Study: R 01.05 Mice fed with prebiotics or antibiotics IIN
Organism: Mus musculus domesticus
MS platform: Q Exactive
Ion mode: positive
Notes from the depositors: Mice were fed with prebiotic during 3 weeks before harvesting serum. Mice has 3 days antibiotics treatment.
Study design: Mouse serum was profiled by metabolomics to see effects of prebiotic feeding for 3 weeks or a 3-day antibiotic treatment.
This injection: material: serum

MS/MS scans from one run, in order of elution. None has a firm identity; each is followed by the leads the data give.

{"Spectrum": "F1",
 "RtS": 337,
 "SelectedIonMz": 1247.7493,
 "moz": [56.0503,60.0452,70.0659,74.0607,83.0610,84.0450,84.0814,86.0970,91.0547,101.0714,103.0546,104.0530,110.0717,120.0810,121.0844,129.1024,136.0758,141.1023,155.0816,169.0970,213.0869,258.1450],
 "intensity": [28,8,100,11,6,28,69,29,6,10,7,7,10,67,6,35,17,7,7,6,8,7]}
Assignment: Ion formula probably C62H99N14O13+. Confidence 0.52.

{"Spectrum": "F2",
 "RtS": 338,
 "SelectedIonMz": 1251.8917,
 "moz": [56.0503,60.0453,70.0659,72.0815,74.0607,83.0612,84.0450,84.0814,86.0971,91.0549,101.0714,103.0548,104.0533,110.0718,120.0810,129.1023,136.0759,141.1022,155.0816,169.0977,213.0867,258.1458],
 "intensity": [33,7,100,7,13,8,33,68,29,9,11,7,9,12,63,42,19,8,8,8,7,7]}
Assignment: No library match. Formula: undetermined. Low-mass fragments fit 120.0810 C8H10N+, 84.0814 C5H10N+, 70.0659 C4H8N+. Possible markers: 120.0810 (phenylalanine immonium), 84.0814 (lysine or pipecolate immonium), 70.0659 (proline immonium).

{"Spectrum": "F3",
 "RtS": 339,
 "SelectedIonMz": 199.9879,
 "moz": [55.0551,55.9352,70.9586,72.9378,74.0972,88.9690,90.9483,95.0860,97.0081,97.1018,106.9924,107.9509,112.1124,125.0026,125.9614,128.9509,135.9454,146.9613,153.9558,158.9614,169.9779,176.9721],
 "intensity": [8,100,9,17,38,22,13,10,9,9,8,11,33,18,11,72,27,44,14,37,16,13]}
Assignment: Likely inorganic or metal-containing ion. Confidence 0.80.

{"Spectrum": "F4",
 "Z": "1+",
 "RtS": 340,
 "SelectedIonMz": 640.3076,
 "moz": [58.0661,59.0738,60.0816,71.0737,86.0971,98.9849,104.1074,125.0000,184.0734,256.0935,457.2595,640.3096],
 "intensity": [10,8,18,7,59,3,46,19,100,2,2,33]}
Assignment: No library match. Tentative formulas, best first: C33H47NNaO10+ (score 0.13, explains 85%). Low-mass fragments fit 104.1074 C5H14NO+, 86.0971 C5H12N+, 60.0816 C3H10N+. Possible markers: 104.1074 (choline).

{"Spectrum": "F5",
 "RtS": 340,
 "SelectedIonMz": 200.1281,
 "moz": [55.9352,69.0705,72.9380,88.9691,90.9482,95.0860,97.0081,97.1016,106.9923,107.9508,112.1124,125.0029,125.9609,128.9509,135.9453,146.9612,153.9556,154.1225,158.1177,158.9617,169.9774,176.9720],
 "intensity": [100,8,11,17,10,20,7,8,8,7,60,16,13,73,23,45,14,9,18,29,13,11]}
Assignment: Peaks explained: 158.1177 C8H16NO2+, 112.1124 C7H14N+, 95.0860 C7H11+. The ion is C10H18NO3+. Some main peaks are unassigned, so the spectrum may be mixed.

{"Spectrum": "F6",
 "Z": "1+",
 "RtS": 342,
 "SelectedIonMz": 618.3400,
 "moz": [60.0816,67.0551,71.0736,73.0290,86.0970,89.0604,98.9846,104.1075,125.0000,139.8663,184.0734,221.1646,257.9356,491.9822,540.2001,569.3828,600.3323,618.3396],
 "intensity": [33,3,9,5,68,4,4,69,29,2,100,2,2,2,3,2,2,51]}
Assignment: C30H53NO10P+; most likely C30H52NO10P as [M+H]+. No structure assigned. Confidence 0.75.

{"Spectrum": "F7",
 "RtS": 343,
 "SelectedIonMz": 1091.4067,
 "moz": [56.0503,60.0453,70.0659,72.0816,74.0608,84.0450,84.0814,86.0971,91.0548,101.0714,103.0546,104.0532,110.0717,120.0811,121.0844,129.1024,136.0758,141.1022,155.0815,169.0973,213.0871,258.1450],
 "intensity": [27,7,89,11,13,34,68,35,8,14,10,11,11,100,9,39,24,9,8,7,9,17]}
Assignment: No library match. Formula: undetermined. Low-mass fragments fit 120.0811 C8H10N+, 84.0814 C5H10N+, 70.0659 C4H8N+. Possible markers: 120.0811 (phenylalanine immonium), 84.0814 (lysine or pipecolate immonium), 70.0659 (proline immonium).

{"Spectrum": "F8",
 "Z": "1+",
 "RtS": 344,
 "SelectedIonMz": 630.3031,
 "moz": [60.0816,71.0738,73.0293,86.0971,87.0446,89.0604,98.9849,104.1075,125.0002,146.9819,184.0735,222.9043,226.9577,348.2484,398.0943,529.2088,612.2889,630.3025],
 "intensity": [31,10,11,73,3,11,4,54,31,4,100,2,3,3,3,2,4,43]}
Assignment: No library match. Tentative formulas, best first: C28H50NNaO11P+ (score 0.12, explains 89%). Low-mass fragments fit 104.1075 C5H14NO+, 86.0971 C5H12N+, 60.0816 C3H10N+. Possible markers: 104.1075 (choline).

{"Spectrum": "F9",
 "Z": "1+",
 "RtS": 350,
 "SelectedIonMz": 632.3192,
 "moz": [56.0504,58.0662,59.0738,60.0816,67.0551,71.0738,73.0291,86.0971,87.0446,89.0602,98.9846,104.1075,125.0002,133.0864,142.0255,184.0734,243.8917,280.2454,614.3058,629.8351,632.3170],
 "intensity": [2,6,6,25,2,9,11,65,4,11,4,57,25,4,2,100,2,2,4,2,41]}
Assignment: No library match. Tentative formulas, best first: C30H51NO11P+ (score 0.77, explains 82%); C35H47NNaO8+ (score 0.20, explains 82%). The first would be C30H50NO11P as [M+H]+. Low-mass fragments fit 104.1075 C5H14NO+, 86.0971 C5H12N+, 60.0816 C3H10N+. Possible markers: 104.1075 (choline).

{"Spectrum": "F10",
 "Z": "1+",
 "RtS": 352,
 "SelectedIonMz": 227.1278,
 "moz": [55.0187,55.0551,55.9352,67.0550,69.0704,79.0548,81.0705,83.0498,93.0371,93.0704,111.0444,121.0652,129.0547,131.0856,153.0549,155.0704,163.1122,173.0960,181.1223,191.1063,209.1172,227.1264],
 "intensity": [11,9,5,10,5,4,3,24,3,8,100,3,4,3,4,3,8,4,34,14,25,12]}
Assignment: C12H19O4+; most likely C12H18O4 as [M+H]+. No structure assigned. Confidence 0.85.

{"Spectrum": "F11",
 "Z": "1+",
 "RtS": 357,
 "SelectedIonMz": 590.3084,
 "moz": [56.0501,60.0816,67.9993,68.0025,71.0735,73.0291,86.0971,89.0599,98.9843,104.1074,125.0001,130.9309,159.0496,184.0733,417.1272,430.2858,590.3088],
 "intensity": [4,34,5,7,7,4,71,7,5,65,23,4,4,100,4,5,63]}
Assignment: Fragment formulas: 184.0733 C5H15NO4P+, 104.1074 C5H14NO+, 86.0971 C5H12N+. Ion formula probably C28H49NO10P+. Confidence 0.75.

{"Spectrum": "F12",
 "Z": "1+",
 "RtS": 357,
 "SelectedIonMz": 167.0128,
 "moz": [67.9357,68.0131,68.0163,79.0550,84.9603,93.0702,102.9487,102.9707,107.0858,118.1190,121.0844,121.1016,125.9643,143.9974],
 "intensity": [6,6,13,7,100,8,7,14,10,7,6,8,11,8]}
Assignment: Reads as calcium adduct ion (CaC5H7N2O2+). This scan alone may not settle the call. Confidence 0.74.

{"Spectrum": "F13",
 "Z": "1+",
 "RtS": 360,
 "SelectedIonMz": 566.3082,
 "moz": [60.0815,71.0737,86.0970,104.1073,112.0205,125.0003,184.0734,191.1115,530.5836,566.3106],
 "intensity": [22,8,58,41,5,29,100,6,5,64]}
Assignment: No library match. Formula: undetermined. Low-mass fragments fit 104.1073 C5H14NO+, 86.0970 C5H12N+, 60.0815 C3H10N+. Possible markers: 104.1073 (choline).

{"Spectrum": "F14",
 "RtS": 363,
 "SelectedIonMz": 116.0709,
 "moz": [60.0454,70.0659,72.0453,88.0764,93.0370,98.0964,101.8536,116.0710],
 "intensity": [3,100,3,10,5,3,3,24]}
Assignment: Fragments: 88.0764 C4H10NO+, 70.0659 C4H8N+. [M+H]+ of C5H9NO2, probably Proline, O=C(O)C1CCCN1. Confidence 0.71.
Possible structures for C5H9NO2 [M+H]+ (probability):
Proline, O=C(O)C1CCCN1 (0.71)
something else (0.29)

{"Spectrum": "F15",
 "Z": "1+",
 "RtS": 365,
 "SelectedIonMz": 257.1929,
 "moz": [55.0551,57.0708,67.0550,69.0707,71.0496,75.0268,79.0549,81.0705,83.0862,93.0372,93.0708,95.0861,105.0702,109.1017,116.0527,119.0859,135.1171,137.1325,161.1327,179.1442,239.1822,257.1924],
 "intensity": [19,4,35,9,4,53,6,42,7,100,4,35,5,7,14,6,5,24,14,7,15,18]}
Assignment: Reads as aluminium adduct ion (AlC13H28NO2+). Confidence 0.63.

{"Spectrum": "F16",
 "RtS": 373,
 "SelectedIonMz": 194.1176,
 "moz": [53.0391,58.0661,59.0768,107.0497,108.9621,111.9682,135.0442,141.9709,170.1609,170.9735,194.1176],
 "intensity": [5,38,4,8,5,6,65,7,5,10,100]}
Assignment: [M]+ of C11H16NO2; best candidate, uncertain: (4-carboxyphenyl)methyl-trimethylazanium, C[N+](C)(C)Cc1ccc(C(=O)O)cc1. Confidence 0.56.
Possible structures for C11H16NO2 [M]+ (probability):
(4-carboxyphenyl)methyl-trimethylazanium, C[N+](C)(C)Cc1ccc(C(=O)O)cc1 (0.56)
(3-carboxyphenyl)methyl-trimethylazanium, C[N+](C)(C)Cc1cccc(C(=O)O)c1 (0.06)
something else (0.38)

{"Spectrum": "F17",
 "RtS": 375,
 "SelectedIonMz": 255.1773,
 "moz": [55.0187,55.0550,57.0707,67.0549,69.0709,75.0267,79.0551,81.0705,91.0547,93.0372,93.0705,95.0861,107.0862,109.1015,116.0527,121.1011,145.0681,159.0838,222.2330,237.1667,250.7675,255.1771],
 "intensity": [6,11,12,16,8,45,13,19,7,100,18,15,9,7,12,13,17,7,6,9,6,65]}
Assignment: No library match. Tentative formulas, best first: C15H27OS+ (score 0.59, explains 79%). Low-mass fragments fit 93.0705 C7H9+, 81.0705 C6H9+, 67.0549 C5H7+.

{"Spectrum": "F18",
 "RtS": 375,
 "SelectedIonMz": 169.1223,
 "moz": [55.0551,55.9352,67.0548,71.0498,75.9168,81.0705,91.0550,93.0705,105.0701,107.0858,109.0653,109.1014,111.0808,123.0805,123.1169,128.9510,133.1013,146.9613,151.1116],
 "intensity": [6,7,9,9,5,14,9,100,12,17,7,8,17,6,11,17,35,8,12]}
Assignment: Fragment formulas: 133.1013 C10H13+, 93.0705 C7H9+. C10H17O2+; most likely C10H16O2 as [M+H]+. No structure assigned. Confidence 0.89.

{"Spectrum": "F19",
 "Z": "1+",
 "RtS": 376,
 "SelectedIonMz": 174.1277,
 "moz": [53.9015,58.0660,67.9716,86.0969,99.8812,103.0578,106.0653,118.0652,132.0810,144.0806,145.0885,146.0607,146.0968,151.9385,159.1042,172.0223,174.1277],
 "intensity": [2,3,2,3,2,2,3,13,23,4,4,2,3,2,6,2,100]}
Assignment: [M+H]+ of C12H15N, probably 2,2,4-Trimethyl-1,2-dihydroquinoline, CC1=CC(C)(C)Nc2ccccc21. Confidence 0.79.
Possible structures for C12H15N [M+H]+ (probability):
2,2,4-Trimethyl-1,2-dihydroquinoline, CC1=CC(C)(C)Nc2ccccc21 (0.79)
something else (0.21)

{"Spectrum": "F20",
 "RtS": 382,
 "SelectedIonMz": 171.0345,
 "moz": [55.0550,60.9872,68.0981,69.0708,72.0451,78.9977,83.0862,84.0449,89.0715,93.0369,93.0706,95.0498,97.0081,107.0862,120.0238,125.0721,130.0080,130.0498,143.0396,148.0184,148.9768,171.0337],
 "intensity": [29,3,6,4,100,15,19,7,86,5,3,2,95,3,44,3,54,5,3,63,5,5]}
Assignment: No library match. Formula: undetermined. Low-mass fragments fit 84.0449 C4H6NO+, 55.0550 C4H7+.

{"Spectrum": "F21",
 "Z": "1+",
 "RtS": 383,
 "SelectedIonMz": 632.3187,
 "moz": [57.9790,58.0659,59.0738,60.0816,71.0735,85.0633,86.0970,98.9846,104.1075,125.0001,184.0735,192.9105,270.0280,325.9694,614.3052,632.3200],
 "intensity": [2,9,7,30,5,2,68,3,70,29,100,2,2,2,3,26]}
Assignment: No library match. Tentative formulas, best first: C35H47NNaO8+ (score 0.55, explains 84%). The first would be C35H47NO8 as [M+Na]+. Low-mass fragments fit 104.1075 C5H14NO+, 86.0970 C5H12N+, 60.0816 C3H10N+. Possible markers: 104.1075 (choline).

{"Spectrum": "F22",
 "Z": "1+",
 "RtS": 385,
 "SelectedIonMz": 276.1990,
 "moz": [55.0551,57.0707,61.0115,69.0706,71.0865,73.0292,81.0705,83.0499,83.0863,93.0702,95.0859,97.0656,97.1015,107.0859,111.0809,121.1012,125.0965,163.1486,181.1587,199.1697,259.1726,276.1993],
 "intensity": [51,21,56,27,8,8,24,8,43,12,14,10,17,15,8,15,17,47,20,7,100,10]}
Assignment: Ion formula probably C14H30NO2S+. This scan alone may not settle the call. Confidence 0.74.
Possible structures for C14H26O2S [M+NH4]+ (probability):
CCCCCCCCCC1CC(=O)OCCS1 (in silico) (0.10)
something else (0.90)
